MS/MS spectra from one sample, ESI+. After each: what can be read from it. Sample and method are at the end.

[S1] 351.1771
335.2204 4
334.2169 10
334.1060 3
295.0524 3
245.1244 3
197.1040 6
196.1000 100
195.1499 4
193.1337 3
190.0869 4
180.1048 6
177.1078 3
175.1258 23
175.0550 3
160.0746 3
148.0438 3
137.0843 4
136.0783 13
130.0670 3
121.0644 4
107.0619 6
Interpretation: Candidate ion formulas, none certain: C15H31N2O3S2+, score 0.12. Retention time: 4.3 min.

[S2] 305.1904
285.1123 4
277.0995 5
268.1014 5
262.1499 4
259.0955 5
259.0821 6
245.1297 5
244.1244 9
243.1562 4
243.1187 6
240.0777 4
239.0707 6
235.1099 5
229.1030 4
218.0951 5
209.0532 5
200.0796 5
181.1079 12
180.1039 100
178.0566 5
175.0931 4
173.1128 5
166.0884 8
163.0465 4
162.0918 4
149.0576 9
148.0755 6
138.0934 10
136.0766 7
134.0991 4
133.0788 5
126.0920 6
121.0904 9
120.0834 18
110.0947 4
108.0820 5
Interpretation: Fragments with one fitting formula: 126.0920 C7H12NO+. Retention time: 4.4 min.

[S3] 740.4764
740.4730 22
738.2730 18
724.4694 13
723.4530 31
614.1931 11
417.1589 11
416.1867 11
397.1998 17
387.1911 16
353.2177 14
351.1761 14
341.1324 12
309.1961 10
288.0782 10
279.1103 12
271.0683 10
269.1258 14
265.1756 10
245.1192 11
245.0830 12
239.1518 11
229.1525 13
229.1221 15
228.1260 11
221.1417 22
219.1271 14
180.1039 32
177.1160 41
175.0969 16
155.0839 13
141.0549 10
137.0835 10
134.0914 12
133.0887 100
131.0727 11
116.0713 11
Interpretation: Mass differences fit NH3 to 723.4530. Fragments with one fitting formula: 116.0713 C5H10NO2+. Retention time: 4.4 min.

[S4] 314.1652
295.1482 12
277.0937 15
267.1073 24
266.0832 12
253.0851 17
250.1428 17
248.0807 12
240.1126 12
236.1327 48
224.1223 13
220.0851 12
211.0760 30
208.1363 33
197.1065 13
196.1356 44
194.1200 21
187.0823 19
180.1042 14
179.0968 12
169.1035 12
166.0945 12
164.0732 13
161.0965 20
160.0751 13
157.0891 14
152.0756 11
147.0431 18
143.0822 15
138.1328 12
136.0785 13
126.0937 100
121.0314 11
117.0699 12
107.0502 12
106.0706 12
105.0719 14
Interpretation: Mass differences fit C6H8O6 to 138.1328. Fragments with one fitting formula: 117.0699 C9H9+. Retention time: 4.5 min.

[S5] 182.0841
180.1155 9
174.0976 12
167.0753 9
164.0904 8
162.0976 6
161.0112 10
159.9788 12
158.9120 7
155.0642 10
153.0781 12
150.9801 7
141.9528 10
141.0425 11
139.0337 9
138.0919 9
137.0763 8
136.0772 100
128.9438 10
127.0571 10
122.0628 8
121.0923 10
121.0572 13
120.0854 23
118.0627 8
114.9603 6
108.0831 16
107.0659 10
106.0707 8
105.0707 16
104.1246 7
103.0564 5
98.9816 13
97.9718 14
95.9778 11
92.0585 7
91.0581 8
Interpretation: Best ion formula, uncertain: C6H16NO3S+. Retention time: 4.5 min.

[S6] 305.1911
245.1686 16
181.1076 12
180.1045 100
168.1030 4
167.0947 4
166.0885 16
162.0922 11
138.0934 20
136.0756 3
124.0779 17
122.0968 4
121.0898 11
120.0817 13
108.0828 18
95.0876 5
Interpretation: Mass differences fit C2H4O2 to 245.1686. Retention time: 4.5 min.

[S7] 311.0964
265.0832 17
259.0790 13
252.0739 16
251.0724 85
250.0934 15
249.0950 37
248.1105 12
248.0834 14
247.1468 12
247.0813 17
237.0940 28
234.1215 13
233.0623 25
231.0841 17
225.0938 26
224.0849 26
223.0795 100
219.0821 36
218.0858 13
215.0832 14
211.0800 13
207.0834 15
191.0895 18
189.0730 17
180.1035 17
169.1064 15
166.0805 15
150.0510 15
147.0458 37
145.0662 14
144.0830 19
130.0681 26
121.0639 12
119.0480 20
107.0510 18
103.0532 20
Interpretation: Mass differences fit CH2O2 + H2O to 247.0813, C2H2O3 to 237.0940. Retention time: 4.6 min.

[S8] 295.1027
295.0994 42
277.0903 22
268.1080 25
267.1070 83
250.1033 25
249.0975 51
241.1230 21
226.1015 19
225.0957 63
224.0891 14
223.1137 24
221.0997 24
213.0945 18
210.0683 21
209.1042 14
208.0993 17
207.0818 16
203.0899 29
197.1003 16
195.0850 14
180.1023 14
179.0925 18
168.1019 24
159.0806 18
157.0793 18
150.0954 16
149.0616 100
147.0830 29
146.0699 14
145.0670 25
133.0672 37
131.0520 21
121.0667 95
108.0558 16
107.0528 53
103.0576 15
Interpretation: Mass differences fit H2O to 277.0903, CO to 267.1070, CH2O2 to 249.0975. Retention time: 4.7 min.

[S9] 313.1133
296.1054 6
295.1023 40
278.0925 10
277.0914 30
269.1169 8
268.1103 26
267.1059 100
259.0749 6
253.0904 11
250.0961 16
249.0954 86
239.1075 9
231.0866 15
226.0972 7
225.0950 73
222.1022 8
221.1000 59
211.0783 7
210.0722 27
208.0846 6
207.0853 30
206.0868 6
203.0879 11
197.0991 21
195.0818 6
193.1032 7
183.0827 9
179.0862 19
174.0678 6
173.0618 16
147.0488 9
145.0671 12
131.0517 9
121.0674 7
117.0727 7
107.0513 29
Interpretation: Mass differences fit H2O to 295.1023, 2 H2O to 277.0914, CH2O2 to 267.1059, CH2O2 + H2O to 249.0954. Retention time: 4.7 min.

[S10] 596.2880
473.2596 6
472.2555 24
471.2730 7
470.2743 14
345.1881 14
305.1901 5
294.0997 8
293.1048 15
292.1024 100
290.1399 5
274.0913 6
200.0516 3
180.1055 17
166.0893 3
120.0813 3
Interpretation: Candidate ion formulas, none certain: C30H46NO9S+, score 0.18. Retention time: 4.7 min.

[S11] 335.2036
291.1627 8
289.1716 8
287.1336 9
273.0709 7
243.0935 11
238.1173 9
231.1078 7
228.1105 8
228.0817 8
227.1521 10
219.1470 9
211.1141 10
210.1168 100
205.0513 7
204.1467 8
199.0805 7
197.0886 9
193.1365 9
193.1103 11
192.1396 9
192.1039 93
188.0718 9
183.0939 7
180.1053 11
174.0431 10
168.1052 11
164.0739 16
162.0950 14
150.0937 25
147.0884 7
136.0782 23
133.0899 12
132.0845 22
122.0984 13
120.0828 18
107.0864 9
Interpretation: Fragments with one fitting formula: 107.0864 C8H11+. Retention time: 4.8 min.

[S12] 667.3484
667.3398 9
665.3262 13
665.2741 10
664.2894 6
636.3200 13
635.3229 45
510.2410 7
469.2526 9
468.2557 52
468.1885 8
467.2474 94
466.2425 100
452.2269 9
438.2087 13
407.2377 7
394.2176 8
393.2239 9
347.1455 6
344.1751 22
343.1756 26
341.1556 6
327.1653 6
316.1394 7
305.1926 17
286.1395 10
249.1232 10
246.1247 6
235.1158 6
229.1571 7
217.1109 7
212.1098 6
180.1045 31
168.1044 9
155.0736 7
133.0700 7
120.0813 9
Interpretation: Mass differences fit CH4O to 635.3229. Fragments with one fitting formula: 120.0813 C8H10N+. Retention time: 4.9 min.

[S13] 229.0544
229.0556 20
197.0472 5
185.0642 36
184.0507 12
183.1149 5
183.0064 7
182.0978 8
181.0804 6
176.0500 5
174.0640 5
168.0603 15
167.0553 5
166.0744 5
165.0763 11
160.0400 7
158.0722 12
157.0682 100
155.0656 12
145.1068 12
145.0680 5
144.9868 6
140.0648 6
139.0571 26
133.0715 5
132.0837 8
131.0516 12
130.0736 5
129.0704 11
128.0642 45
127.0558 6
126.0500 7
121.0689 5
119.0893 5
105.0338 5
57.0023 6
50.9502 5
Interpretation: Candidate ion formulas, none certain: C10H13O4S+, score 0.17. Mass differences fit CO2 to 185.0642. Retention time: 5.1 min.

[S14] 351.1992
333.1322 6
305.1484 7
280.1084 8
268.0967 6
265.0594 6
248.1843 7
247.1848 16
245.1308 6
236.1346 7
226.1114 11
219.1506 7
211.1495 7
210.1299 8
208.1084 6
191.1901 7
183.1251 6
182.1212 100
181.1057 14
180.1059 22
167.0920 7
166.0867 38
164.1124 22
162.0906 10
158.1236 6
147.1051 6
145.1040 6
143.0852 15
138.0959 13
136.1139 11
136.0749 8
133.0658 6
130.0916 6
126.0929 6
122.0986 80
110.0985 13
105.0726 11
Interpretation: Fragments with one fitting formula: 143.0852 C11H11+. Retention time: 5.2 min.

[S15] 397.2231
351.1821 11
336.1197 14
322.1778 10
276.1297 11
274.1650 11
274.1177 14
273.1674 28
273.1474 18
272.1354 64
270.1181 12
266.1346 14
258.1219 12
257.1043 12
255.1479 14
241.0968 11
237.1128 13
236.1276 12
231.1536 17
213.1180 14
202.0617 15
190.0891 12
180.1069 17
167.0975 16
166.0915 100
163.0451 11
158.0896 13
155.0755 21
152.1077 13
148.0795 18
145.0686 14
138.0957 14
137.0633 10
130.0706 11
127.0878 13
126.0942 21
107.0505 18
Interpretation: Mass differences fit C2H6O to 351.1821. Fragments with one fitting formula: 152.1077 C9H14NO+. Retention time: 5.3 min.

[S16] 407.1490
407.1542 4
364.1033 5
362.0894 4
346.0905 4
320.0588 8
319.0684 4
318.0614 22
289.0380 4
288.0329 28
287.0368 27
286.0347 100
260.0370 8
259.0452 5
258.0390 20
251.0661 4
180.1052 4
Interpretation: Reads as metal adduct ion. (p = 0.53). Retention time: 5.4 min.

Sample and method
The study covers: Homo sapiens, Rattus norvegicus
MS platform: maXis
Preparation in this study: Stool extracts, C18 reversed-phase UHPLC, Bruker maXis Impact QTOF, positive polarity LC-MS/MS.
Material: stool
Method: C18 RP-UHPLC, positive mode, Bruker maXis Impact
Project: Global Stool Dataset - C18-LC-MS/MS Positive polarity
